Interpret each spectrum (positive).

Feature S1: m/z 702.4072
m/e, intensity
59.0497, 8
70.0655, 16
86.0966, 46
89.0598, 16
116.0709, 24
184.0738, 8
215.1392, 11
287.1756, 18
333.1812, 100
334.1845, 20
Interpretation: C36H56N5O9+; most likely C36H55N5O9 as [M+H]+. No structure assigned. A better scan would help confirm this. RT 275 s.
Assigned peaks: m/z 59.0497 C3H7O+ | m/z 70.0655 C4H8N+ | m/z 86.0966 C5H12N+ | m/z 116.0709 C5H10NO2+ | m/z 215.1392 C10H19N2O3+ | m/z 287.1756 C17H23N2O2+ | m/z 333.1812 C18H25N2O4+

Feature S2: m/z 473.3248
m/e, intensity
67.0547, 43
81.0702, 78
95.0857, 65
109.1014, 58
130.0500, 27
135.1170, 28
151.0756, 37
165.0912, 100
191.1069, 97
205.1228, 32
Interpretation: C27H46NaO5+; most likely C27H46O5 as [M+Na]+. No structure assigned. RT 304 s.
Assigned peaks: m/z 67.0547 C5H7+ | m/z 81.0702 C6H9+ | m/z 95.0857 C7H11+ | m/z 109.1014 C8H13+ | m/z 135.1170 C10H15+ | m/z 151.0756 C9H11O2+ | m/z 165.0912 C10H13O2+ | m/z 191.1069 C12H15O2+ | m/z 205.1228 C13H17O2+

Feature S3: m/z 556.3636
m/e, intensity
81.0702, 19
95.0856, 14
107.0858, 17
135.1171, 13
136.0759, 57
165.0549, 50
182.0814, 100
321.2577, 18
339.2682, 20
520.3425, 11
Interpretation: [M+H]+ of C33H49NO6; probably Tyr-DCA, CC(CCC(=O)NC(Cc1ccc(O)cc1)C(=O)O)C1CCC2C3CCC4CC(O)CCC4(C)C3CC(O)C12C or a near isomer. RT 268 s.
Structure candidates for C33H49NO6 [M+H]+, most likely first: Tyr-DCA, CC(CCC(=O)NC(Cc1ccc(O)cc1)C(=O)O)C1CCC2C3CCC4CC(O)CCC4(C)C3CC(O)C12C, p=20% | none of these, p=80%
Assigned peaks: m/z 81.0702 C6H9+ | m/z 95.0856 C7H11+ | m/z 107.0858 C8H11+ | m/z 135.1171 C10H15+ | m/z 136.0759 C8H10NO+ | m/z 165.0549 C9H9O3+ | m/z 182.0814 C9H12NO3+ | m/z 321.2577 C24H33+ | m/z 339.2682 C24H35O+ | m/z 520.3425 C33H46NO4+ loss of 2 H2O

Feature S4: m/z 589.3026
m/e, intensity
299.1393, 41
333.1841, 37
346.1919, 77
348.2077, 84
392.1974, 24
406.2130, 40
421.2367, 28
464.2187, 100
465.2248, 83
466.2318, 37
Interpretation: C33H41N4O6+; most likely C33H40N4O6 as [M+H]+. No structure assigned. Likely class: Tetrapyrroles and derivatives. RT 217 s.
Structure candidates for C33H40N4O6 [M+H]+, most likely first: CC=C1C(=CC2=NC(=Cc3[nH]c(CC4NC(=O)C(CC)=C4C)c(C)c3CCC(=O)O)C(CCC(=O)O)=C2C)NC(=O)C1C (in silico), p=13% | none of these, p=87%
Assigned peaks: m/z 299.1393 C17H19N2O3+ | m/z 333.1841 C21H23N3O+• | m/z 346.1919 C22H24N3O+ | m/z 348.2077 C22H26N3O+ | m/z 392.1974 C23H26N3O3+ loss of C10H15NO3 | m/z 406.2130 C24H28N3O3+ loss of C9H13NO3 | m/z 421.2367 C25H31N3O3+• | m/z 464.2187 C26H30N3O5+ loss of C7H11NO

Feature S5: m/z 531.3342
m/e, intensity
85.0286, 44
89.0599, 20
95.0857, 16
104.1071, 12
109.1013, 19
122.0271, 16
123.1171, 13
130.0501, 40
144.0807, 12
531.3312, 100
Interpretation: By mass alone: 144.0807 C10H10N+, 130.0501 C5H8NO3+, 123.1171 C9H15+, 109.1013 C8H13+, 104.1071 C5H14NO+, 95.0857 C7H11+, 89.0599 C4H9O2+, 85.0286 C4H5O2+. Possible markers: 104.1071 (choline), 89.0599 (polyethylene glycol unit). RT 239 s.

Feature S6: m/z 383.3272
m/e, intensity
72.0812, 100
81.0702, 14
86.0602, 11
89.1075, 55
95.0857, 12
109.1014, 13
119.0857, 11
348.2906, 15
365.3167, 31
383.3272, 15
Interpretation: Tentatively the lipid FA 18:2;O2 amide of putrescine (C22H42N2O3, [M+H]+). RT 221 s.
Assigned peaks: m/z 72.0812 C4H10N+ | m/z 81.0702 C6H9+ | m/z 86.0602 C4H8NO+ | m/z 89.1075 C4H13N2+ | m/z 95.0857 C7H11+ | m/z 109.1014 C8H13+ | m/z 119.0857 C9H11+ | m/z 348.2906 C22H38NO2+ loss of H2O + NH3 | m/z 365.3167 C22H41N2O2+ loss of H2O | m/z 383.3272 C22H43N2O3+ (precursor)

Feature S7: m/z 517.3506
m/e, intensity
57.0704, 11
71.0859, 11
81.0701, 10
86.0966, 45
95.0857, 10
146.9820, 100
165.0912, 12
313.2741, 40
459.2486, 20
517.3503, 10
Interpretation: By mass alone: 95.0857 C7H11+, 86.0966 C5H12N+, 81.0701 C6H9+, 71.0859 C5H11+, 57.0704 C4H9+. RT 298 s.

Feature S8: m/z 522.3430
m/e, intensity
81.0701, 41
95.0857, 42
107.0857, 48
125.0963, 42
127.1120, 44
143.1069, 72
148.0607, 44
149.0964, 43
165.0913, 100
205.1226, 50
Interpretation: Tentative composition C29H48NO7+. RT 250 s.
Structure candidates for C29H44O7 [M+NH4]+, most likely first: CC(=O)OCC1(C(=O)O)CCC2(C)C(CCC3C4(C)CCC(OC(C)=O)C(C)(C)C4CCC32C)C1=O, p=15% | none of these, p=85%
Assigned peaks: m/z 81.0701 C6H9+ | m/z 95.0857 C7H11+ | m/z 107.0857 C8H11+ | m/z 125.0963 C8H13O+ | m/z 127.1120 C8H15O+ | m/z 143.1069 C8H15O2+ | m/z 148.0607 C5H10NO4+ | m/z 149.0964 C10H13O+ | m/z 165.0913 C10H13O2+ | m/z 205.1226 C13H17O2+

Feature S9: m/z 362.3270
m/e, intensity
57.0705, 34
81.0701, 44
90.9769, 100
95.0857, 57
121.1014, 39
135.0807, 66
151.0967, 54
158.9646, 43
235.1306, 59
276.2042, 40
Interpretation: C20H44NO4+; most likely C20H40O4 as [M+NH4]+. No structure assigned. A better scan would help confirm this. RT 300 s.
Structure candidates for C20H40O4 [M+NH4]+, most likely first: 9,10-dimethoxyoctadecanoic acid, CCCCCCCCC(OC)C(CCCCCCCC(=O)O)OC, p=7% | 10,12-dimethoxyoctadecanoic acid, CCCCCCC(CC(CCCCCCCCC(=O)O)OC)OC, p=4% | none of these, p=89%
Assigned peaks: m/z 57.0705 C4H9+ | m/z 81.0701 C6H9+ | m/z 95.0857 C7H11+ | m/z 135.0807 C9H11O+ | m/z 151.0967 C6H15O4+

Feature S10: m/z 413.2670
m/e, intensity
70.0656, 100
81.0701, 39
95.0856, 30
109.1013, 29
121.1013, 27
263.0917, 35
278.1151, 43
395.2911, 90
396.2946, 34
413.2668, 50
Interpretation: By mass alone: 109.1013 C8H13+, 95.0856 C7H11+, 81.0701 C6H9+, 70.0656 C4H8N+. Possible markers: 70.0656 (proline immonium). RT 218 s.

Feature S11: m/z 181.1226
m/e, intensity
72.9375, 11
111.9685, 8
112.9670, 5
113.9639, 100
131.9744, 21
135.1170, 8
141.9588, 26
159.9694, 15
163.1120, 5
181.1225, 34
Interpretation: Tentative composition C11H17O2+. May be an in-source fragment. Some main peaks are unassigned, so the spectrum may be mixed. RT 233 s.

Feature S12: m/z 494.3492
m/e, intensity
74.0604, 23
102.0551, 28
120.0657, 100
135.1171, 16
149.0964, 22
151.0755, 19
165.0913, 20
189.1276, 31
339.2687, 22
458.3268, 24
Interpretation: [M+H]+ of C28H47NO6; probably Thr-UDCA, CC(O)C(NC(=O)CCC(C)C1CCC2C3C(O)CC4CC(O)CCC4(C)C3CCC12C)C(=O)O or a near isomer. RT 251 s.
Assigned peaks: m/z 74.0604 C3H8NO+ | m/z 102.0551 C4H8NO2+ | m/z 120.0657 C4H10NO3+ | m/z 135.1171 C10H15+ | m/z 149.0964 C10H13O+ | m/z 151.0755 C9H11O2+ | m/z 165.0913 C10H13O2+ | m/z 189.1276 C13H17O+ | m/z 458.3268 C28H44NO4+ loss of 2 H2O

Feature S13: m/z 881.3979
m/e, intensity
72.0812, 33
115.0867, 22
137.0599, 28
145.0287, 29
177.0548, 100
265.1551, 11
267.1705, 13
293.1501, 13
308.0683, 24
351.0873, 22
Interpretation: By mass alone: 137.0599 C8H9O2+, 115.0867 C5H11N2O+, 72.0812 C4H10N+. RT 220 s.

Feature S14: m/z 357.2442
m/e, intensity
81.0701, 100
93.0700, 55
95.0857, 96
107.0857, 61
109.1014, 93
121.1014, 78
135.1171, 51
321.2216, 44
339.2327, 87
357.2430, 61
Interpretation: Tentative composition C20H34FO4+. RT 216 s.
Assigned peaks: m/z 81.0701 C6H9+ | m/z 93.0700 C7H9+ | m/z 95.0857 C7H11+ | m/z 107.0857 C8H11+ | m/z 109.1014 C8H13+ | m/z 135.1171 C10H15+ | m/z 339.2327 C20H32FO3+ loss of H2O | m/z 357.2430 C20H34FO4+ (precursor)

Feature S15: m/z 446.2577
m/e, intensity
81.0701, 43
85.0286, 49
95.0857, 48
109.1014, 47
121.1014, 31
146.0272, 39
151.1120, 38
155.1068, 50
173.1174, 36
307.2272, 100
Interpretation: Tentative composition C22H40NO6S+. RT 220 s.
Assigned peaks: m/z 81.0701 C6H9+ | m/z 85.0286 C4H5O2+ | m/z 95.0857 C7H11+ | m/z 109.1014 C8H13+ | m/z 146.0272 C5H8NO2S+ | m/z 151.1120 C10H15O+ | m/z 155.1068 C9H15O2+ | m/z 173.1174 C9H17O3+ | m/z 307.2272 C19H31O3+ loss of C3H9NO3S

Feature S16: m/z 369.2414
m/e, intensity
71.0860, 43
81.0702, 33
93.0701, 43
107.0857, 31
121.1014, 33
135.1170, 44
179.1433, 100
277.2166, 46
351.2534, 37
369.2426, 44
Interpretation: Formula candidates: C22H34NaO3+ (94% of fragment height). By mass alone: 135.1170 C10H15+, 107.0857 C8H11+, 93.0701 C7H9+, 81.0702 C6H9+, 71.0860 C5H11+. RT 300 s.

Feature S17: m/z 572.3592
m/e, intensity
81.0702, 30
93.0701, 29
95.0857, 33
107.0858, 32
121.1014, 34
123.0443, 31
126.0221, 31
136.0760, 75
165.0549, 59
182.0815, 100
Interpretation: C33H50NO7+; most likely C33H49NO7 as [M+H]+. No structure assigned. RT 225 s.
Structure candidates for C33H49NO7 [M+H]+, most likely first: CC(CC(O)C(=O)NC(Cc1ccc(O)cc1)C(=O)O)C1CCC2C3C(O)CC4CC(O)CCC4(C)C3CCC12C (in silico), p=12% | none of these, p=88%
Assigned peaks: m/z 81.0702 C6H9+ | m/z 93.0701 C7H9+ | m/z 95.0857 C7H11+ | m/z 107.0858 C8H11+ | m/z 123.0443 C7H7O2+ | m/z 136.0760 C8H10NO+ | m/z 165.0549 C9H9O3+ | m/z 182.0815 C9H12NO3+

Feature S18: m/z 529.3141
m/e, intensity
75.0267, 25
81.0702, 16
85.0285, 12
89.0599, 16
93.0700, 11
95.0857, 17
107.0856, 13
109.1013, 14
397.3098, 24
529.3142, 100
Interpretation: By mass alone: 109.1013 C8H13+, 107.0856 C8H11+, 95.0857 C7H11+, 93.0700 C7H9+, 89.0599 C4H9O2+, 85.0285 C4H5O2+, 81.0702 C6H9+. Possible markers: 89.0599 (polyethylene glycol unit). RT 252 s.

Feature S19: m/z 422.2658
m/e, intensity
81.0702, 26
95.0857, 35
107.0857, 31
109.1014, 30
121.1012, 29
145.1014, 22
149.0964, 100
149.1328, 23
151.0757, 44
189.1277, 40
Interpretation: Formula candidates: C22H36N3O5+ (96% of fragment height). The first would be C22H35N3O5 as [M+H]+. Under C22H36N3O5+: peaks explained: 189.1277 C13H17O+, 151.0757 C9H11O2+, 149.1328 C11H17+, 149.0964 C10H13O+, 145.1014 C11H13+, 109.1014 C8H13+, 107.0857 C8H11+, 95.0857 C7H11+, 81.0702 C6H9+. RT 286 s.

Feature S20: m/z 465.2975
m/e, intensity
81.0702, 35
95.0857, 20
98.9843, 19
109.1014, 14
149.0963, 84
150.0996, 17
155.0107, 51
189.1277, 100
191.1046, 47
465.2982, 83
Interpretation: Formula candidates: C23H46O7P+ (84% of fragment height). By mass alone: 149.0963 C10H13O+, 109.1014 C8H13+, 95.0857 C7H11+, 81.0702 C6H9+. RT 308 s.

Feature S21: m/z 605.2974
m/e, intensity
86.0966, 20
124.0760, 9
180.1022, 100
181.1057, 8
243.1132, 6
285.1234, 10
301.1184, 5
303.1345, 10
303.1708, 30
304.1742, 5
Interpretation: C33H41N4O7+; most likely C33H40N4O7 as [M+H]+. No structure assigned. Likely class: Tetrapyrroles and derivatives. RT 221 s.
Assigned peaks: m/z 86.0966 C5H12N+ | m/z 124.0760 C7H10NO+ | m/z 180.1022 C10H14NO2+ | m/z 243.1132 C14H15N2O2+ | m/z 285.1234 C16H17N2O3+ | m/z 301.1184 C16H17N2O4+ | m/z 303.1345 C16H19N2O4+ | m/z 303.1708 C17H23N2O3+

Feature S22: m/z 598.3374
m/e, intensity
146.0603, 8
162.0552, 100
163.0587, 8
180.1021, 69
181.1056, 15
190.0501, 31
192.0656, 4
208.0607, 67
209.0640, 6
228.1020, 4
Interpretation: Unknown. RT 259 s.

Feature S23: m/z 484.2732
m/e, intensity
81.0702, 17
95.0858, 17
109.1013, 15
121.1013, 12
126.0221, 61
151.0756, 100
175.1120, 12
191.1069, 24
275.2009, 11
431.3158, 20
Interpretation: C25H42NO6S+; most likely C25H41NO6S as [M+H]+. No structure assigned. RT 264 s.
Structure candidates for C25H41NO6S [M+H]+, most likely first: Cc1c(O)cc2c(c1C)OC(C)(CCCC(C)CCCC(C)C(=O)NCCS(=O)(=O)O)CC2 (in silico), p=11% | none of these, p=89%
Assigned peaks: m/z 81.0702 C6H9+ | m/z 95.0858 C7H11+ | m/z 109.1013 C8H13+ | m/z 126.0221 C2H8NO3S+ | m/z 151.0756 C9H11O2+ | m/z 175.1120 C12H15O+ | m/z 191.1069 C12H15O2+ | m/z 275.2009 C18H27O2+

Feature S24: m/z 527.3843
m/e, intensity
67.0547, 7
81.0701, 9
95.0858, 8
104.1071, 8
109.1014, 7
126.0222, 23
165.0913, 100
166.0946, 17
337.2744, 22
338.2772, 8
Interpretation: Formula candidates: C32H51N2O4+ (81% of fragment height). By mass alone: 165.0913 C10H13O2+, 109.1014 C8H13+, 104.1071 C5H14NO+, 95.0858 C7H11+, 81.0701 C6H9+, 67.0547 C5H7+. RT 303 s.

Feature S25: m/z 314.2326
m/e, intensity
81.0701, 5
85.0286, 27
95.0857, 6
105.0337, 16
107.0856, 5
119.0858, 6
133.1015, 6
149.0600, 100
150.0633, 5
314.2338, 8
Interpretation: Tentative composition C17H32NO4+. RT 217 s.
Assigned peaks: m/z 81.0701 C6H9+ | m/z 85.0286 C4H5O2+ | m/z 95.0857 C7H11+ | m/z 105.0337 C7H5O+ | m/z 107.0856 C8H11+ | m/z 119.0858 C9H11+ loss of C8H21NO4 | m/z 133.1015 C10H13+ loss of C7H19NO4 | m/z 149.0600 C9H9O2+ loss of C8H23NO2 | m/z 314.2338 C17H32NO4+ (precursor)

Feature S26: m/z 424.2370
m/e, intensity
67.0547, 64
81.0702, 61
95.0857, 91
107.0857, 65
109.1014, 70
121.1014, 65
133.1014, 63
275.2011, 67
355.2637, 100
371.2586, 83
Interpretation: By mass alone: 133.1014 C10H13+, 109.1014 C8H13+, 107.0857 C8H11+, 95.0857 C7H11+, 81.0702 C6H9+, 67.0547 C5H7+. RT 249 s.

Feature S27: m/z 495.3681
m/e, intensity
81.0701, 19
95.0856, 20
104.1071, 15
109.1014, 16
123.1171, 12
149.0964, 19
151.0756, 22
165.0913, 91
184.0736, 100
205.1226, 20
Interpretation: By mass alone: 165.0913 C10H13O2+, 151.0756 C9H11O2+, 149.0964 C10H13O+, 123.1171 C9H15+, 109.1014 C8H13+, 104.1071 C5H14NO+, 95.0856 C7H11+, 81.0701 C6H9+. Possible markers: 104.1071 (choline). RT 283 s.

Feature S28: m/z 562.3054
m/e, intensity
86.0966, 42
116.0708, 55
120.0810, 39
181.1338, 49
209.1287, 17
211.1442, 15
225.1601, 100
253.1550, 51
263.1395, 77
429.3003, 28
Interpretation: Tentative composition C27H48NO9S+. A better scan would help confirm this. Some main peaks are unassigned, so the spectrum may be mixed. RT 226 s.

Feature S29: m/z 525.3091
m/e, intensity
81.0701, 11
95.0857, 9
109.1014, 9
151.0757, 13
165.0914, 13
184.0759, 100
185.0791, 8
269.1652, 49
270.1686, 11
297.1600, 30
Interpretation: By mass alone: 165.0914 C10H13O2+, 151.0757 C9H11O2+, 109.1014 C8H13+, 95.0857 C7H11+, 81.0701 C6H9+. RT 284 s.

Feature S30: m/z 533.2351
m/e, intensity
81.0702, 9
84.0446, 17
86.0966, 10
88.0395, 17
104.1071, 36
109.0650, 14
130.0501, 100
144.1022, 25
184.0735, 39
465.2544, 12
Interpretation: Formula candidates: C23H37N2O12+ (92% of fragment height). Under C23H37N2O12+: fragment formulas: 144.1022 C7H14NO2+, 130.0501 C5H8NO3+, 109.0650 C7H9O+, 104.1071 C5H14NO+, 88.0395 C3H6NO2+, 86.0966 C5H12N+, 84.0446 C4H6NO+, 81.0702 C6H9+. RT 234 s.

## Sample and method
Species: Mus musculus
Instrument: Q Exactive
Material: feces
Method: C18 positive mode DDA Q Exactive
Dataset: Maternal Infant Mouse Antibiotics
